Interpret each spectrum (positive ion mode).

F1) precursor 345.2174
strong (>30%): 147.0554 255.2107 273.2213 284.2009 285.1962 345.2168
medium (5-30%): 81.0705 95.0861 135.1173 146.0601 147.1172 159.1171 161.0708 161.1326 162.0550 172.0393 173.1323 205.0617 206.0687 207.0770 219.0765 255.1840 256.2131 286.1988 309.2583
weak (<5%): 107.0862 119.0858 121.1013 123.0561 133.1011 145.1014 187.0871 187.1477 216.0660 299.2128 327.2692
Ion C20H29N2O3+, likely [M+H]+ of C20H28N2O3; structure open. This scan alone may not settle the call. (p = 0.80). Retention time: 5.1 min.
Fragment ions: 81.0705 = C6H9+; 95.0861 = C7H11+; 107.0862 = C8H11+; 119.0858 = C9H11+; 121.1013 = C9H13+; 123.0561 = C6H7N2O+; 135.1173 = C10H15+; 145.1014 = C11H13+; 146.0601 = C9H8NO+; 147.0554 = C8H7N2O+; 147.1172 = C11H15+; 159.1171 = C12H15+; 161.0708 = C9H9N2O+; 161.1326 = C12H17+; 162.0550 = C9H8NO2+; 172.0393 = C10H6NO2+; 173.1323 = C13H17+; 205.0617 = C10H9N2O3+; 206.0687 = C10H10N2O3+•; 207.0770 = C10H11N2O3+; 219.0765 = C11H11N2O3+; 255.2107 = C19H27+; 273.2213 = C19H29O+; 284.2009 = C19H26NO+; 285.1962 = C18H25N2O+; 345.2168 = precursor

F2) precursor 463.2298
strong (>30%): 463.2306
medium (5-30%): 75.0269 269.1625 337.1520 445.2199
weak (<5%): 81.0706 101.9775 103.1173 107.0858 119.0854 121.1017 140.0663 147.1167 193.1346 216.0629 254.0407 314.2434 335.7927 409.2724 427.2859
Ion formula probably C23H36NaO8+. This scan alone may not settle the call. Retention time: 5.1 min.

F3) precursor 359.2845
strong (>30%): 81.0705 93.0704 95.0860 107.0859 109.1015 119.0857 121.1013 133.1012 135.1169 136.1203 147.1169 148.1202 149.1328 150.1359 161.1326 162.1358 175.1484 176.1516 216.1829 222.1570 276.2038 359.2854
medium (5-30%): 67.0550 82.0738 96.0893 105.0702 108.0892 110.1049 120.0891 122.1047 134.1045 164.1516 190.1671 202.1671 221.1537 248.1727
Fragments with one fitting formula: 149.1328 C11H17+, 147.1169 C11H15+, 135.1169 C10H15+, 133.1012 C10H13+, 121.1013 C9H13+, 119.0857 C9H11+, 109.1015 C8H13+, 107.0859 C8H11+, 105.0702 C8H9+, 95.0860 C7H11+, 93.0704 C7H9+, 81.0705 C6H9+, 67.0550 C5H7+. Retention time: 5.1 min.

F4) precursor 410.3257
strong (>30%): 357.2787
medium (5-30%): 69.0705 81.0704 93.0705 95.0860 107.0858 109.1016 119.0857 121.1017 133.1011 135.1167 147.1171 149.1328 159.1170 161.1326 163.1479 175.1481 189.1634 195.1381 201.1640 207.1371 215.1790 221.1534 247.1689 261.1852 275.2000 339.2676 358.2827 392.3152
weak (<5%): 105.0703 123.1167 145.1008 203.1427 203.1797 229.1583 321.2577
[M+NH4]+ of C24H40O4; probably Deoxycholic acid, CC(CCC(=O)O)C1CCC2C3CCC4CC(O)CCC4(C)C3CC(O)C12C or a near isomer. Likely class: Steroids and steroid derivatives. (p = 0.83). Retention time: 5.1 min.
Fragment ions: 69.0705 = C5H9+; 81.0704 = C6H9+; 93.0705 = C7H9+; 95.0860 = C7H11+; 105.0703 = C8H9+; 107.0858 = C8H11+; 109.1016 = C8H13+; 119.0857 = C9H11+; 121.1017 = C9H13+; 123.1167 = C9H15+; 133.1011 = C10H13+; 135.1167 = C10H15+; 145.1008 = C11H13+; 147.1171 = C11H15+; 149.1328 = C11H17+; 159.1170 = C12H15+; 161.1326 = C12H17+; 163.1479 = C12H19+; 175.1481 = C13H19+; 189.1634 = C14H21+; 195.1381 = C12H19O2+; 201.1640 = C15H21+; 203.1427 = C14H19O+; 203.1797 = C15H23+; 215.1790 = C16H23+; 221.1534 = C14H21O2+; 321.2577 = C24H33+; 339.2676 = C24H35O+; 357.2787 = C24H37O2+; 392.3152 = C24H42NO3+
Chance of each structure for C24H40O4 [M+NH4]+: Deoxycholic acid, CC(CCC(=O)O)C1CCC2C3CCC4CC(O)CCC4(C)C3CC(O)C12C: 0.26; Hyodeoxycholic acid, CC(CCC(=O)O)C1CCC2C3CC(O)C4CC(O)CCC4(C)C3CCC12C: 0.08; ChenoDeoxyCholic acid, CC(CCC(=O)O)C1CCC2C3C(O)CC4CC(O)CCC4(C)C3CCC12C: 0.08; CC(CCC(=O)O)C1CCC2C3CCC4CC(O)CCC4(C)C3C(O)CC12C: 0.04; 11beta,12beta-Dihydroxy-5beta-cholan-24-oic Acid, CC(CCC(=O)O)C1CCC2C3CCC4CCCCC4(C)C3C(O)C(O)C12C: 0.04; other: 0.50

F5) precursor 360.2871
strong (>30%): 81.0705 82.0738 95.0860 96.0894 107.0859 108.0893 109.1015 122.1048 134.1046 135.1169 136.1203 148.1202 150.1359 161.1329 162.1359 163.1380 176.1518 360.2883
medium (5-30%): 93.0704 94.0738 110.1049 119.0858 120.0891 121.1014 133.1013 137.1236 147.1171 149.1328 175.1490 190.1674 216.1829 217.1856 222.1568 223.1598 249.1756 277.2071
Fragments with one fitting formula: 149.1328 C11H17+, 147.1171 C11H15+, 135.1169 C10H15+, 133.1013 C10H13+, 121.1014 C9H13+, 119.0858 C9H11+, 109.1015 C8H13+, 107.0859 C8H11+, 95.0860 C7H11+, 93.0704 C7H9+, 81.0705 C6H9+. Retention time: 5.1 min.

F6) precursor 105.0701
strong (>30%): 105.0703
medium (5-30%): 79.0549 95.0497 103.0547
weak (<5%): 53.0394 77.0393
Ion formula C8H9+; adduct and structure open. Retention time: 5.1 min.

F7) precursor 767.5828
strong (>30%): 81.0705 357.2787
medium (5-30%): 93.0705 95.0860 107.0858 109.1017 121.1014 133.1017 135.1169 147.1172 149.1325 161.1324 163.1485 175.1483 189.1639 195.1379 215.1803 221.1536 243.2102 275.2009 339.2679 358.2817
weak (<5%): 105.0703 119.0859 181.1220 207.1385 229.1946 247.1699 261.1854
[M+H]+ of C48H78O7; a weak lead is CC(CCC(=O)OC1CCC2(C)C(CCC3C2CC(O)C2(C)C(C(C)CCC(=O)O)CCC32)C1)C1CCC2C3CCC4CC(O)CCC4(C)C3CC(O)C12C or something close to it. Likely class: Steroids and steroid derivatives. (p = 0.51). Retention time: 5.1 min.
Fragment ions: 81.0705 = C6H9+; 93.0705 = C7H9+; 95.0860 = C7H11+; 107.0858 = C8H11+; 109.1017 = C8H13+; 119.0859 = C9H11+; 121.1014 = C9H13+; 133.1017 = C10H13+; 135.1169 = C10H15+; 147.1172 = C11H15+; 149.1325 = C11H17+; 161.1324 = C12H17+; 163.1485 = C12H19+; 175.1483 = C13H19+; 181.1220 = C11H17O2+; 189.1639 = C14H21+; 195.1379 = C12H19O2+; 215.1803 = C16H23+; 221.1536 = C14H21O2+; 275.2009 = C18H27O2+; 339.2679 = C24H35O+; 357.2787 = C24H37O2+

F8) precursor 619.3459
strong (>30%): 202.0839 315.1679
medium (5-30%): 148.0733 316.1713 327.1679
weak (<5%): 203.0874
Likely Stercobilinogen, CCC1C(=O)NC(Cc2[nH]c(Cc3[nH]c(CC4NC(=O)C(C)C4CC)c(C)c3CCC(=O)O)c(CCC(=O)O)c2C)C1C (C33H48N4O6, [M+Na]+). (p = 0.77). Retention time: 5.2 min.
Fragment ions: 148.0733 = C7H11NNaO+; 202.0839 = C10H13NNaO2+
Chance of each structure for C33H48N4O6 [M+Na]+: Stercobilinogen, CCC1C(=O)NC(Cc2[nH]c(Cc3[nH]c(CC4NC(=O)C(C)C4CC)c(C)c3CCC(=O)O)c(CCC(=O)O)c2C)C1C: 0.77; other: 0.23

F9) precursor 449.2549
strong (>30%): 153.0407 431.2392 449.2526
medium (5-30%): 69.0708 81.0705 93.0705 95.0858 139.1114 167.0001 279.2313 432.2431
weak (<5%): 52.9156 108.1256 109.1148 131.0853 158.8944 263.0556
Fragments with one fitting formula: 131.0853 C10H11+, 95.0858 C7H11+, 93.0705 C7H9+, 81.0705 C6H9+. Retention time: 5.2 min.

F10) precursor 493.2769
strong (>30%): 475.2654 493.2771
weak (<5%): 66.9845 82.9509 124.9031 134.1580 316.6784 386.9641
Ion formula probably C25H42NaO8+. Retention time: 5.2 min.

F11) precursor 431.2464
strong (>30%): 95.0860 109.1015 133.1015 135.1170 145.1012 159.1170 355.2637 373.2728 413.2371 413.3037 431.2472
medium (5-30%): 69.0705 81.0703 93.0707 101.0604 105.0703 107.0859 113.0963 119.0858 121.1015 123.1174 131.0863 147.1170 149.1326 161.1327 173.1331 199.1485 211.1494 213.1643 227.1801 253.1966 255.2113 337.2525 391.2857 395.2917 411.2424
Neutral losses: H2O to 413.2371, HF to 411.2424. Fragments with one fitting formula: 173.1331 C13H17+, 161.1327 C12H17+, 159.1170 C12H15+, 149.1326 C11H17+, 147.1170 C11H15+, 145.1012 C11H13+, 135.1170 C10H15+, 133.1015 C10H13+, 131.0863 C10H11+, 123.1174 C9H15+, 121.1015 C9H13+, 119.0858 C9H11+, 113.0963 C7H13O+, 109.1015 C8H13+, 107.0859 C8H11+, 105.0703 C8H9+, 101.0604 C5H9O2+, 95.0860 C7H11+, 93.0707 C7H9+, 81.0703 C6H9+, 69.0705 C5H9+. Retention time: 5.2 min.

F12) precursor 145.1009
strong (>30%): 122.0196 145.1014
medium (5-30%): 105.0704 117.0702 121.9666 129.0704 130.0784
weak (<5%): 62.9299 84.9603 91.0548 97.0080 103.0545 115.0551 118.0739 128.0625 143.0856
Ion formula C11H13+; adduct and structure open. (p = 1.00). Retention time: 5.2 min.
Fragment ions: 91.0548 = C7H7+; 105.0704 = C8H9+; 115.0551 = C9H7+; 117.0702 = C9H9+; 129.0704 = C10H9+; 130.0784 = C10H10+•; 145.1014 = precursor
Chance of each structure for C11H14O [M+H-H2O]+: 4-methyl-1,2,3,4-tetrahydronaphthalen-1-ol, CC1CCC(O)c2ccccc21: 0.04; 1-methyl-3,4-dihydro-2H-naphthalen-1-ol, CC1(O)CCCc2ccccc21: 0.04; 2,2-dimethyl-1,3-dihydroinden-1-ol, CC1(C)Cc2ccccc2C1O: 0.03; other: 0.89

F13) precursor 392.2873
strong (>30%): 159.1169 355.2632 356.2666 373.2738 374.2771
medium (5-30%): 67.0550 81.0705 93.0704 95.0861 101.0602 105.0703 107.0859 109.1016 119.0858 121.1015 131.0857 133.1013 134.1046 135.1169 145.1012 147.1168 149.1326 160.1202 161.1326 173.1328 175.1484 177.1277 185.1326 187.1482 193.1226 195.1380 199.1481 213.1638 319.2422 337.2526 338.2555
Ion C24H39O4+, likely [M+H]+ of C24H38O4; structure open. Likely class: Steroids and steroid derivatives. The selected precursor is its M+1 isotope peak. (p = 0.76). Retention time: 5.2 min.

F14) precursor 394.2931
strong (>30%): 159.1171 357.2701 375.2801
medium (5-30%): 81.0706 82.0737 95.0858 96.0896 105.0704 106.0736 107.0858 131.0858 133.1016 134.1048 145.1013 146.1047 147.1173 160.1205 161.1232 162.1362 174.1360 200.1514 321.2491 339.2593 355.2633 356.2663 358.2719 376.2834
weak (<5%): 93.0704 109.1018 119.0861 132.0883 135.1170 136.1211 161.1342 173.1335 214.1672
Fragments with one fitting formula: 159.1171 C12H15+, 147.1173 C11H15+, 145.1013 C11H13+, 133.1016 C10H13+, 131.0858 C10H11+, 107.0858 C8H11+, 105.0704 C8H9+, 95.0858 C7H11+, 81.0706 C6H9+. Retention time: 5.3 min.

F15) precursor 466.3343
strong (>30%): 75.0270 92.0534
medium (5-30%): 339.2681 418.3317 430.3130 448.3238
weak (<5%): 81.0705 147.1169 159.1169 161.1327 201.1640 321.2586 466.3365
[M+H]+ of C27H47NO3S; a weak lead is CSCCNC(=O)CCC(C)C1CCC2C3CCC4CC(O)CCC4(C)C3CC(O)C12C or something close to it. Likely class: Steroids and steroid derivatives. (p = 0.52). Retention time: 5.3 min.
Fragment ions: 75.0270 = C3H7S+; 81.0705 = C6H9+; 92.0534 = C3H10NS+; 321.2586 = C24H33+; 339.2681 = C24H35O+; 418.3317 = C26H44NO3+; 430.3130 = C27H44NOS+; 448.3238 = C27H46NO2S+; 466.3365 = precursor
Chance of each structure for C27H47NO3S [M+H]+: CSCCNC(=O)CCC(C)C1CCC2C3CCC4CC(O)CCC4(C)C3CC(O)C12C: 0.31; CSCCNC(=O)CCC(C)C1CCC2C3C(O)CC4CC(O)CCC4(C)C3CCC12C: 0.19; other: 0.50

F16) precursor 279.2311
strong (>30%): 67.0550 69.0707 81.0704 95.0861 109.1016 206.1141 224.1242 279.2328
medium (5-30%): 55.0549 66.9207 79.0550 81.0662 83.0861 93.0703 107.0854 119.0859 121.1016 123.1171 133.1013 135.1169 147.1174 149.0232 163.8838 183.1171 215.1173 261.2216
Ion formula C18H31O2+; adduct and structure open. Likely class: Fatty Acyls. (p = 0.99). Retention time: 5.3 min.
Fragment ions: 55.0549 = C4H7+; 67.0550 = C5H7+; 69.0707 = C5H9+; 79.0550 = C6H7+; 81.0704 = C6H9+; 83.0861 = C6H11+; 93.0703 = C7H9+; 95.0861 = C7H11+; 107.0854 = C8H11+; 109.1016 = C8H13+; 119.0859 = C9H11+; 121.1016 = C9H13+; 123.1171 = C9H15+; 133.1013 = C10H13+; 135.1169 = C10H15+; 147.1174 = C11H15+; 261.2216 = C18H29O+; 279.2328 = precursor

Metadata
Species: Rattus norvegicus
Acquired on: Q Exactive
Material: feces
Latitude and longitude as deposited: 42.06 N, 87.67 W
Treatment: control diet
Sleep: ad libitum
Extract: methanol-water methanol-water (1:1)
Strain: Sprague Dawley
Method: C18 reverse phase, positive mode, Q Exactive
Time: time point 3
Dataset: ONR Primary - Stool and Plasma
